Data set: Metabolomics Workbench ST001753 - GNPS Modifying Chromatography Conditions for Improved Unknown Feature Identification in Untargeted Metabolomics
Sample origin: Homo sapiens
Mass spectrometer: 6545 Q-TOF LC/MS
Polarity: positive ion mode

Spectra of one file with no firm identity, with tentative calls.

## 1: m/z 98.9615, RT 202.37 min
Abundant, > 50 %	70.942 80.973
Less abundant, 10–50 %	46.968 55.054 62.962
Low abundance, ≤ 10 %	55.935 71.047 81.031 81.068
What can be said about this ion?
Likely inorganic or metal-containing ion.

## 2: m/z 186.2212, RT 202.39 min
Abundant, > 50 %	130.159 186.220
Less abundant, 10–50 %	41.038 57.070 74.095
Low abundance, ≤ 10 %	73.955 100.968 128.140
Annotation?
Losses from the precursor: C4H8 to 130.159. Candidate ion formulas, none certain: C12H28N+ (score 0.78, explains 67%). The first would be C12H27N as [M+H]+. Assuming C12H28N+: fragment formulas: 130.159 C8H20N+, 57.070 C4H9+, 41.038 C3H5+. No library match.

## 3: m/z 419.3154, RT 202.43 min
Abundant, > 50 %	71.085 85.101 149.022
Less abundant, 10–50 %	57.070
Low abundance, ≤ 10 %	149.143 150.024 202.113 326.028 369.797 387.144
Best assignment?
Low-mass fragments fit 85.101 C6H13+, 71.085 C5H11+, 57.070 C4H9+. No formula scored well. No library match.

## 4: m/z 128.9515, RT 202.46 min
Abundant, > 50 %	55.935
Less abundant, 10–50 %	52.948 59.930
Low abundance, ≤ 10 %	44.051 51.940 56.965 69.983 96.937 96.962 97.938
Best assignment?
Likely inorganic or metal-containing ion.

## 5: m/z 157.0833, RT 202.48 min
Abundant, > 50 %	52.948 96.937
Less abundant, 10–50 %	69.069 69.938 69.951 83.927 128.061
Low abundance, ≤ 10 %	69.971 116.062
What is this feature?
Likely inorganic or metal-containing ion.

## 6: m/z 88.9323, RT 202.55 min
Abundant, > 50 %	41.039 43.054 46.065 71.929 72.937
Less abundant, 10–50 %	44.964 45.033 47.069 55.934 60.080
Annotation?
Reads as iron adduct ion (FeHO2+).

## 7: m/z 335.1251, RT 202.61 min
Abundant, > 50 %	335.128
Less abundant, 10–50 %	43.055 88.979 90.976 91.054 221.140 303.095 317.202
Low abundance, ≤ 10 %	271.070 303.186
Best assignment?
Low-mass fragments fit 91.054 C7H7+, 43.055 C3H7+. Possible markers: 91.054 (benzyl or tropylium). No formula scored well. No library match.

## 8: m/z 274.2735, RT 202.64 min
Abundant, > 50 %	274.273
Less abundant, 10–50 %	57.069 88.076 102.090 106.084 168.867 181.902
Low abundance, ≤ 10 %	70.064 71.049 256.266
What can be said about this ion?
[M+H]+ of C16H35NO2; a weak lead is Lauryldiethanolamine, CCCCCCCCCCCCN(CCO)CCO or something close to it.

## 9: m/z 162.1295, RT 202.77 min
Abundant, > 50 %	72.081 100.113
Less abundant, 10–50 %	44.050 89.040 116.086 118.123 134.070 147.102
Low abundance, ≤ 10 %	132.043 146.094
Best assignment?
Losses from the precursor: C2H6O to 116.086. Low-mass fragments fit 72.081 C4H10N+, 44.050 C2H6N+. No formula scored well. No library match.

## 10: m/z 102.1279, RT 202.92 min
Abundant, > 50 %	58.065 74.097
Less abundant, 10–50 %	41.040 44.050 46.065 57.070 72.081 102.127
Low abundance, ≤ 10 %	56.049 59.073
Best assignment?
Likely Triethylamine, CCN(CC)CC (C6H15N, [M+H]+). Likely class: Organonitrogen compounds.
Assigned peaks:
102.127 C6H16N+ precursor
74.097 C4H12N+ (C2H4 lost)
72.081 C4H10N+ (C2H6 lost)
58.065 C3H8N+ (C3H8 lost)
57.070 C4H9+ (C2H7N lost)
46.065 C2H8N+ (C4H8 lost)
44.050 C2H6N+ (C4H10 lost)
Ranked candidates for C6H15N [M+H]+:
Triethylamine, CCN(CC)CC (0.80)
none of these (0.20)

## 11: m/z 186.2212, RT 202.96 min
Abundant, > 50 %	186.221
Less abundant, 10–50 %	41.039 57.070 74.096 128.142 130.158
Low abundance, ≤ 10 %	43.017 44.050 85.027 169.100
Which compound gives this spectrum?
Best ion formula, uncertain: C12H28N+. This spectrum alone may not be enough to confirm it.
Assigned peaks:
186.221 C12H28N+ precursor
128.142 C8H18N+ (C4H10 lost)
74.096 C4H12N+ (C8H16 lost)
57.070 C4H9+ (C8H19N lost)
41.039 C3H5+ (C9H23N lost)

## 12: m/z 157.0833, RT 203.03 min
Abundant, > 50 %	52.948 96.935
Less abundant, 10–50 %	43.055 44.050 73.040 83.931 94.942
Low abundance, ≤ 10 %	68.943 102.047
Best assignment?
Likely inorganic or metal-containing ion.

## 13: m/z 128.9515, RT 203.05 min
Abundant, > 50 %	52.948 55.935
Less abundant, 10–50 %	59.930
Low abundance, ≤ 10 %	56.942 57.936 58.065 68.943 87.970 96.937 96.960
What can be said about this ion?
Likely inorganic or metal-containing ion.

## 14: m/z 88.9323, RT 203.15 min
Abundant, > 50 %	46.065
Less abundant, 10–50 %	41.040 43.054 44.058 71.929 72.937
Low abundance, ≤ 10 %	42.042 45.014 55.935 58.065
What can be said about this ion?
Reads as iron adduct ion (FeHO2+).

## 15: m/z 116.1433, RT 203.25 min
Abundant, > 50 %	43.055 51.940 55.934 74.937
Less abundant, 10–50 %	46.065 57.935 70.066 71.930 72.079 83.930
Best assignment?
C7H18N+; most likely C7H17N as [M+H]+. No structure assigned. Much of the strong signal is not assigned to this ion.

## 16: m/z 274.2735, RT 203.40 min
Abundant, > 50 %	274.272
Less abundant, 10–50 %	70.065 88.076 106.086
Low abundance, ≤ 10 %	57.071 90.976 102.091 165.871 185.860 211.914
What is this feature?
C16H36NO2+; most likely C16H35NO2 as [M+H]+. No structure assigned.

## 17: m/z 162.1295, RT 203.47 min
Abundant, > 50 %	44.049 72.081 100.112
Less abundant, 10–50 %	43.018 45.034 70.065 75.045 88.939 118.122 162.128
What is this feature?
Low-mass fragments fit 100.112 C6H14N+, 72.081 C4H10N+, 44.049 C2H6N+. No formula scored well. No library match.

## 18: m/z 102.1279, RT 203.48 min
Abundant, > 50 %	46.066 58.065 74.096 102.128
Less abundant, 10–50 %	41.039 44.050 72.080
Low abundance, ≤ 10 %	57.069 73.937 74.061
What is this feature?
Likely Triethylamine, CCN(CC)CC (C6H15N, [M+H]+). Likely class: Organonitrogen compounds.
Assigned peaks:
102.128 C6H16N+ precursor
74.096 C4H12N+ (C2H4 lost)
72.080 C4H10N+ (C2H6 lost)
58.065 C3H8N+ (C3H8 lost)
57.069 C4H9+ (C2H7N lost)
46.066 C2H8N+ (C4H8 lost)
44.050 C2H6N+ (C4H10 lost)
41.039 C3H5+ (C3H11N lost)
Ranked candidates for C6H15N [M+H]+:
Triethylamine, CCN(CC)CC (0.80)
none of these (0.20)

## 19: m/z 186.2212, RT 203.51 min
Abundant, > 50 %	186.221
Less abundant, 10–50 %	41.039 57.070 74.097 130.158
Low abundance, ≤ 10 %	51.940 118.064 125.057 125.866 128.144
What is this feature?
Best ion formula, uncertain: C12H28N+. This spectrum alone may not be enough to confirm it.
Assigned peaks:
186.221 C12H28N+ precursor
130.158 C8H20N+ (C4H8 lost)
128.144 C8H18N+ (C4H10 lost)
74.097 C4H12N+ (C8H16 lost)
57.070 C4H9+ (C8H19N lost)
41.039 C3H5+ (C9H23N lost)

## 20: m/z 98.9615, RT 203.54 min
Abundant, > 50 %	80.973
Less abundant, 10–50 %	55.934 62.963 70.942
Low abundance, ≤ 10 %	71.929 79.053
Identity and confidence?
Likely inorganic or metal-containing ion.

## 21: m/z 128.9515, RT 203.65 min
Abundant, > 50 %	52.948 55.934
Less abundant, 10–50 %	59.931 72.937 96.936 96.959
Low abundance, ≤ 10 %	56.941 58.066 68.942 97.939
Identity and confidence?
Likely inorganic or metal-containing ion.

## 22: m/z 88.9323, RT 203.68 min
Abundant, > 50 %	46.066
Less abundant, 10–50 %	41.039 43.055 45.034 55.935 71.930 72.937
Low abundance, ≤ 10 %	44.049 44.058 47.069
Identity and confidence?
Reads as iron adduct ion (FeHO2+).

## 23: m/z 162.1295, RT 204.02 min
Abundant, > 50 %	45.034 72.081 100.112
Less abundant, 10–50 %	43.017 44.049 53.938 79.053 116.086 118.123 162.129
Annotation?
Low-mass fragments fit 100.112 C6H14N+, 72.081 C4H10N+, 44.049 C2H6N+. No formula scored well. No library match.

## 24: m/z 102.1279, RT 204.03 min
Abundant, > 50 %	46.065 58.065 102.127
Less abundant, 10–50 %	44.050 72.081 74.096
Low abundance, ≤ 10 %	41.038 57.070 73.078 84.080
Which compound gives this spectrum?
Likely Triethylamine, CCN(CC)CC (C6H15N, [M+H]+). Likely class: Organonitrogen compounds.
Assigned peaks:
102.127 C6H16N+ precursor
74.096 C4H12N+ (C2H4 lost)
72.081 C4H10N+ (C2H6 lost)
58.065 C3H8N+ (C3H8 lost)
57.070 C4H9+ (C2H7N lost)
46.065 C2H8N+ (C4H8 lost)
44.050 C2H6N+ (C4H10 lost)
41.038 C3H5+ (C3H11N lost)
Ranked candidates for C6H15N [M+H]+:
Triethylamine, CCN(CC)CC (0.80)
none of these (0.20)

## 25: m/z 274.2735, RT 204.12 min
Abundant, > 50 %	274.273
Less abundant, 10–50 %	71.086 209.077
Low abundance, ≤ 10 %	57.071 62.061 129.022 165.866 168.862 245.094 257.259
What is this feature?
The ion is C16H36NO2+.

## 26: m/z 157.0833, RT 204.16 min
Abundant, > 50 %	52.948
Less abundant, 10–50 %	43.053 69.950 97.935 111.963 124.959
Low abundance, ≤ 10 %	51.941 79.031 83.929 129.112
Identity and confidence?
Likely inorganic or metal-containing ion. A better scan would help confirm this.

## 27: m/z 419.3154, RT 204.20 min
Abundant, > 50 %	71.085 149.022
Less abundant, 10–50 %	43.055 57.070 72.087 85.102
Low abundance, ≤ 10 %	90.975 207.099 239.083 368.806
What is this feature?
Best ion formula, uncertain: C26H43O4+. This spectrum alone may not be enough to confirm it.
Assigned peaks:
85.102 C6H13+
71.085 C5H11+
57.070 C4H9+
43.055 C3H7+

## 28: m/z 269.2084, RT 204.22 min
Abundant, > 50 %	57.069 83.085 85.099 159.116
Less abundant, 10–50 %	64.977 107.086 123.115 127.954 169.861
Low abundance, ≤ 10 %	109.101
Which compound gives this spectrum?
Low-mass fragments fit 83.085 C6H11+, 57.069 C4H9+. No formula scored well. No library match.

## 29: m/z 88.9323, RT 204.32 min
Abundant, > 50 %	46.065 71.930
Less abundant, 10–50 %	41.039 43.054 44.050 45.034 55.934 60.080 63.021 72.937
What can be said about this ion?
Reads as iron adduct ion (FeHO2+).

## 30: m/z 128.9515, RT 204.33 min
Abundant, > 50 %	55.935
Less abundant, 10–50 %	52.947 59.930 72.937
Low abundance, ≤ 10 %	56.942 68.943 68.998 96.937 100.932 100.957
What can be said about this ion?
Likely inorganic or metal-containing ion.

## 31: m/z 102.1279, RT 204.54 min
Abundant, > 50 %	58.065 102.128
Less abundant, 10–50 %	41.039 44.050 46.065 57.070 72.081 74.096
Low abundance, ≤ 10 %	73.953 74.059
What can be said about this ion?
Likely Triethylamine, CCN(CC)CC (C6H15N, [M+H]+). Likely class: Organonitrogen compounds.
Assigned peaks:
102.128 C6H16N+ precursor
74.096 C4H12N+ (C2H4 lost)
72.081 C4H10N+ (C2H6 lost)
58.065 C3H8N+ (C3H8 lost)
57.070 C4H9+ (C2H7N lost)
46.065 C2H8N+ (C4H8 lost)
44.050 C2H6N+ (C4H10 lost)
41.039 C3H5+ (C3H11N lost)
Ranked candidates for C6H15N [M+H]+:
Triethylamine, CCN(CC)CC (0.80)
none of these (0.20)

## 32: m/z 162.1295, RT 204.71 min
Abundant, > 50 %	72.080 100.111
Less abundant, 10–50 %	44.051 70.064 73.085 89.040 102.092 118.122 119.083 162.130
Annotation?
Low-mass fragments fit 100.111 C6H14N+, 72.080 C4H10N+. No formula scored well. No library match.

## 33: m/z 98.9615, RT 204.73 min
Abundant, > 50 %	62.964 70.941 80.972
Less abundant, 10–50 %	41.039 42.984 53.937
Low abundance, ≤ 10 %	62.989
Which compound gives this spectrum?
Likely inorganic or metal-containing ion.

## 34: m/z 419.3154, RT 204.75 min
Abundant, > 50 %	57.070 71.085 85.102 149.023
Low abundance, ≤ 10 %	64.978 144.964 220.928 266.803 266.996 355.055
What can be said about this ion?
Candidate ion formulas, none certain: C26H43O4+ (score 0.88, explains 53%). The first would be C26H42O4 as [M+H]+. Assuming C26H43O4+: fragments: 149.023 C8H5O3+, 85.102 C6H13+, 71.085 C5H11+, 57.070 C4H9+. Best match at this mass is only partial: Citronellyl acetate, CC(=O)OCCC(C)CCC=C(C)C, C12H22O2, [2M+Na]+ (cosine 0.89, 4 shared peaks).
